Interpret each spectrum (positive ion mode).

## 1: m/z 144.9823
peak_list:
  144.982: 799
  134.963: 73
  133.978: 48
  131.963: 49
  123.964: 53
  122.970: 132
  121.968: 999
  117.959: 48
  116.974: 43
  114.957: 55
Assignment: Likely inorganic or metal-containing ion. (p = 0.80). Retention 9.9 min.

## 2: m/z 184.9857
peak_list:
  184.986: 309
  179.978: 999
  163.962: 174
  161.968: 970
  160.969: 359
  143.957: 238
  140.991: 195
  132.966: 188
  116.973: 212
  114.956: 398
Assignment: Likely inorganic or metal-containing ion. This scan alone may not settle the call. (p = 0.78). Retention 10.0 min.

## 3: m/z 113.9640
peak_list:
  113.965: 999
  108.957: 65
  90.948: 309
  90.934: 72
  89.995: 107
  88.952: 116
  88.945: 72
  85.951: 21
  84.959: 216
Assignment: Probably not a sample metabolite as such: iron adduct ion, FeC2H4NO+. This scan alone may not settle the call. (p = 0.95). Retention 10.0 min.

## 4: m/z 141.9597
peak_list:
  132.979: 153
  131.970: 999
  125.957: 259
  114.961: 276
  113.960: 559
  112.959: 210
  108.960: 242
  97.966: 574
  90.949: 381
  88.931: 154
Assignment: Likely inorganic or metal-containing ion. This scan alone may not settle the call. (p = 0.78). Retention 10.0 min.

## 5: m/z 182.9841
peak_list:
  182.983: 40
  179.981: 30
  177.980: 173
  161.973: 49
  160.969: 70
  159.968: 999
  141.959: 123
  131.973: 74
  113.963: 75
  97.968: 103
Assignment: Likely inorganic or metal-containing ion. (p = 0.80). Retention 10.0 min.

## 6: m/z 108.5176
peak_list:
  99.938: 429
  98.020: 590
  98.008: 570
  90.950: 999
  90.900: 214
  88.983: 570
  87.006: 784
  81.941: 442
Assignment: Likely inorganic or metal-containing ion. This scan alone may not settle the call. (p = 0.77). Retention 10.0 min.

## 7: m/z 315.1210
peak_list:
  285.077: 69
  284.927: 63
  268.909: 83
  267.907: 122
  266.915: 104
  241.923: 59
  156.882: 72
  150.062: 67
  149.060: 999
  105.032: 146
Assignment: [M+H]+ of C18H18O5; a weak lead is Diethylene glycol dibenzoate, O=C(OCCOCCOC(=O)c1ccccc1)c1ccccc1 or something close to it. (p = 0.58). Retention 10.0 min.
Structure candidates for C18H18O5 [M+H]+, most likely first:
- 43% Diethylene glycol dibenzoate, O=C(OCCOCCOC(=O)c1ccccc1)c1ccccc1
- 57% none of these
Peaks:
- m/z 285.077 C16H13O5+ (C2H6 lost)
- m/z 149.060 C9H9O2+ (C9H10O3 lost)
- m/z 105.032 C7H5O+

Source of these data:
MS platform: maXis
Run type: blank
Method: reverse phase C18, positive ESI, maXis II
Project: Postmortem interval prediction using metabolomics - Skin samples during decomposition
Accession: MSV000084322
